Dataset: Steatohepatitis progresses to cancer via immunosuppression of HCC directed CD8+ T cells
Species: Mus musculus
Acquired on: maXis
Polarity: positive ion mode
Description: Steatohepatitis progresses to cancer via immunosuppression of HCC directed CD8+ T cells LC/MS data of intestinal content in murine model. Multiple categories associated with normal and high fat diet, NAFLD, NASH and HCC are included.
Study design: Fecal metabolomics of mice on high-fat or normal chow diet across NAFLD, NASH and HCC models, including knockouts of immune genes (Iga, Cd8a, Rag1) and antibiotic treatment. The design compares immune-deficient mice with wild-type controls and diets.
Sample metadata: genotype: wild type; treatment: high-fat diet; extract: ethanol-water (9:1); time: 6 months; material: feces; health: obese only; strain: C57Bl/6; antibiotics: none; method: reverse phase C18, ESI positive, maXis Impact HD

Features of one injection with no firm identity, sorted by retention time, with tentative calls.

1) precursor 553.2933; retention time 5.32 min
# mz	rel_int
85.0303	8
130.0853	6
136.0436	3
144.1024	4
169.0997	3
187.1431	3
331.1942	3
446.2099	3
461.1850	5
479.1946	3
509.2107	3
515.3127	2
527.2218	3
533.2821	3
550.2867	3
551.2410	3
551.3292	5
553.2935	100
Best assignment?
By mass alone: 144.1024 C7H14NO2+. No formula scored well. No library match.

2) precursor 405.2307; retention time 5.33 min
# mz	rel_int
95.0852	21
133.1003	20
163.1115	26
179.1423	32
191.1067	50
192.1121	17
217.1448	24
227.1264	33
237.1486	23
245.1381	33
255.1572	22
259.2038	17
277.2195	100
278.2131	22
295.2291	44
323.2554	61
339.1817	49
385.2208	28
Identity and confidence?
By mass alone: 95.0852 C7H11+. No formula scored well. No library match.

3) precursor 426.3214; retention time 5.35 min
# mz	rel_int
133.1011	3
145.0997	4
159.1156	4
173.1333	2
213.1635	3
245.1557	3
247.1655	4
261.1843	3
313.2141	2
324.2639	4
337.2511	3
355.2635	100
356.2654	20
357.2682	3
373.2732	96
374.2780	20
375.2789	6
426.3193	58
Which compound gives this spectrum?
Candidate ion formulas, none certain: C24H44NO5+ (51% of fragment height). Assuming C24H44NO5+: fragment formulas: 373.2732 C24H37O3+, 355.2635 C24H35O2+. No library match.

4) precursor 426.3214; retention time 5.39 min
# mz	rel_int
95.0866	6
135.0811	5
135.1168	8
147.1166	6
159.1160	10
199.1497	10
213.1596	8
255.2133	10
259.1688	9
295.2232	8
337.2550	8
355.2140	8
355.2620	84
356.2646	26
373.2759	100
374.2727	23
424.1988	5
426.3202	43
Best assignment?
Likely cholic acid, CC(CCC(=O)O)C1CCC2C3C(O)CC4CC(O)CCC4(C)C3CC(O)C12C or a close isomer (C24H40O5, [M+NH4]+). Class: Steroids and steroid derivatives. A better scan would help confirm this. Estimated probability 0.72.
Peak formulas, by exact mass: 426.3202: C24H44NO5+ (precursor); 373.2759: C24H37O3+; 355.2620: C24H35O2+; 147.1166: C11H15+; 135.1168: C10H15+; 135.0811: C9H11O+; 95.0866: C7H11+
Possible structures for C24H40O5 [M+NH4]+ (probability): cholic acid, CC(CCC(=O)O)C1CCC2C3C(O)CC4CC(O)CCC4(C)C3CC(O)C12C 0.23; 1,3,12-Trihydroxycholan-24-oic acid, CC(CCC(=O)O)C1CCC2C3CCC4CC(O)CC(O)C4(C)C3CC(O)C12C 0.09; 1beta,3alpha,7alpha-Trihydroxy-5beta-cholan-24-oic Acid, CC(CCC(=O)O)C1CCC2C3C(O)CC4CC(O)CC(O)C4(C)C3CCC12C 0.07; avicholic acid, CC(CCC(=O)O)C1C(O)CC2C3C(O)CC4CC(O)CCC4(C)C3CCC21C 0.04; CC(CCC(=O)O)C1CCC2C3C(O)CC4CCC(O)CC4(C)C3CC(O)C12C 0.03; something else 0.54

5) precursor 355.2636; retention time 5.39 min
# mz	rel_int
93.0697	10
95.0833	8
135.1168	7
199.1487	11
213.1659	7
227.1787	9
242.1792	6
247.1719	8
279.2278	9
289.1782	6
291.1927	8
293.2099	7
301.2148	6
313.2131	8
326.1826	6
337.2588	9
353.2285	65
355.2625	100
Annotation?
Tentative composition C24H35O2+.

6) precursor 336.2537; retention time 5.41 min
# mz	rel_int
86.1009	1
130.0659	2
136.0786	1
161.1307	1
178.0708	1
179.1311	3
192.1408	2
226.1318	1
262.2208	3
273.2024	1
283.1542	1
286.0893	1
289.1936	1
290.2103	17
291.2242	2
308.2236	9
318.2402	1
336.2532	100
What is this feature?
C20H34NO3+; most likely C20H33NO3 as [M+H]+. No structure assigned.

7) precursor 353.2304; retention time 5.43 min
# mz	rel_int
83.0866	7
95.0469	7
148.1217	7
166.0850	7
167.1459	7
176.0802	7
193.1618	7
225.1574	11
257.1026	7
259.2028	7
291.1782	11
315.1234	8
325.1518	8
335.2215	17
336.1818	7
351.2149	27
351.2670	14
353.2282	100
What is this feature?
Neutral losses: H2O to 335.2215. No formula scored well. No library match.

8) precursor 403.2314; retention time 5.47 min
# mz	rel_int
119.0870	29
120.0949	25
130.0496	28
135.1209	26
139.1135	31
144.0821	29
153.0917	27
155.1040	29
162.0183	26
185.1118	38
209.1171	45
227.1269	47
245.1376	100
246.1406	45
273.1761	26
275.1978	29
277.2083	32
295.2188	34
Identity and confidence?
By mass alone: 153.0917 C9H13O2+, 130.0496 C5H8NO3+. No formula scored well. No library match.
